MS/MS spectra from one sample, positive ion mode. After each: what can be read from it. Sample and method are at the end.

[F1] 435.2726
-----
293.1367;100,
235.0947;68,
125.0965;54 C8H13O+,
107.0858;34 C8H11+,
417.2635;33 C25H37O5+ (loss of H2O),
149.0595;30 C9H9O2+,
93.0699;29 C7H9+,
209.0809;26 C11H13O4+,
95.0858;26 C7H11+,
167.1070;24 C10H15O2+,
121.1013;24 C9H13+,
149.0963;23 C10H13O+,
99.0443;23 C5H7O2+,
377.2291;22,
249.1470;21,
81.0699;21 C6H9+,
127.0756;21 C7H11O2+,
123.0806;20 C8H11O+,
119.0859;20 C9H11+,
153.0912;20 C9H13O2+,
139.0756;19 C8H11O2+,
147.1174;19 C11H15+,
69.0340;19 C4H5O+,
109.1013;18 C8H13+,
109.0651;18 C7H9O+,
233.1161;18,
187.1126;17 C13H15O+,
195.1004;17,
127.1122;16 C8H15O+,
163.1130;16,
123.0423;16,
163.0746;16 C10H11O2+,
105.0336;15 C7H5O+,
85.0652;15 C5H9O+,
183.1013;15 C10H15O3+,
319.1524;15
-----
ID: Ion formula C25H39O6+; adduct and structure open. This scan alone may not settle the call. Estimated probability 0.92. RT 238 s.

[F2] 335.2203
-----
335.2207;100 C18H32NaO4+ (precursor),
317.2113;12,
95.0856;8 C7H11+,
107.0859;8 C8H11+,
317.1741;7,
93.0702;7 C7H9+,
119.0860;7 C9H11+,
121.1012;6 C9H13+,
123.0807;6 C8H11O+,
81.0702;6 C6H9+,
147.1169;6 C11H15+,
163.1119;6 C11H15O+,
125.0965;5 C8H13O+,
149.0963;5 C10H13O+,
145.1017;5 C11H13+,
99.0443;5 C5H7O2+,
109.1015;5 C8H13+,
151.1120;5 C10H15O+,
109.0650;4 C7H9O+,
121.0652;4 C8H9O+,
133.1014;4 C10H13+,
135.0807;4 C9H11O+,
135.1167;4 C10H15+,
159.1170;4 C12H15+,
105.0702;4 C8H9+,
97.0651;4 C6H9O+,
67.0547;3 C5H7+,
99.0805;3 C6H11O+,
207.1383;3 C13H19O2+,
165.0915;3 C10H13O2+,
71.0496;3 C4H7O+,
111.0806;3 C7H11O+,
175.1120;3 C12H15O+,
219.1008;3,
189.1278;3,
299.2011;3
-----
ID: Tentative composition C18H32NaO4+. Another ion of the same compound would help confirm this. Estimated probability 0.59. RT 238 s.

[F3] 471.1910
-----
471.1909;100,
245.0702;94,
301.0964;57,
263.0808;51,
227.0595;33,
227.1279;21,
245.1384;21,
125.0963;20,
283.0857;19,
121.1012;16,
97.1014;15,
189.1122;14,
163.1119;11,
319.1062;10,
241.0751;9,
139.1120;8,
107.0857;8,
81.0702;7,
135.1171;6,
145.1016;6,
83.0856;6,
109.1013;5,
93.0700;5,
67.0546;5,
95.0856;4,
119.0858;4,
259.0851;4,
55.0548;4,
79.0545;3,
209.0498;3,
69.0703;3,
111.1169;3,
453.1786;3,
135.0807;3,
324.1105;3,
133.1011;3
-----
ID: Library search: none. Tentative formulas, best first: C19H37O9P2+ 0.77; C24H33NaO6P+ 0.12; C20H31N4O7S+ 0.10. If right, neutral C19H36O9P2, [M+H]+. Assuming C19H37O9P2+: peaks explained: 319.1062 C10H25O7P2+, 301.0964 C10H23O6P2+, 283.0857 C10H21O5P2+, 263.0808 C7H21O6P2+, 245.1384 C12H21O5+, 245.0702 C7H19O5P2+, 241.0751 C8H19O4P2+, 227.1279 C12H19O4+, 227.0595 C7H17O4P2+, 189.1122 C9H17O4+, 163.1119 C11H15O+, 145.1016 C11H13+, 139.1120 C9H15O+, 135.1171 C10H15+, 125.0963 C8H13O+, 121.1012 C9H13+, 119.0858 C9H11+, 109.1013 C8H13+, 107.0857 C8H11+, 97.1014 C7H13+, 95.0856 C7H11+, 93.0700 C7H9+, 83.0856 C6H11+, 81.0702 C6H9+, 67.0546 C5H7+. RT 238 s.

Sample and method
Sample origin: Homo sapiens
Mass spectrometer: Q Exactive
Preparation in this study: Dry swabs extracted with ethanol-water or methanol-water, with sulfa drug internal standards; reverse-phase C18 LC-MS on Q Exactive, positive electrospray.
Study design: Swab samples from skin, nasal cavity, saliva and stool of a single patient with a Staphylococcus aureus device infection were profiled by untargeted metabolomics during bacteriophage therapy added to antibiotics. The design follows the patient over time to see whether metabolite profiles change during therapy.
Material: saliva swab
Treatment: bacteriophage therapy with antibiotics
Extract: methanol-water (4:1)
Time: day 11
Method: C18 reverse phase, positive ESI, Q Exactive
Clinical group: Staphylococcus aureus device infection
Dataset: Bacteriophage
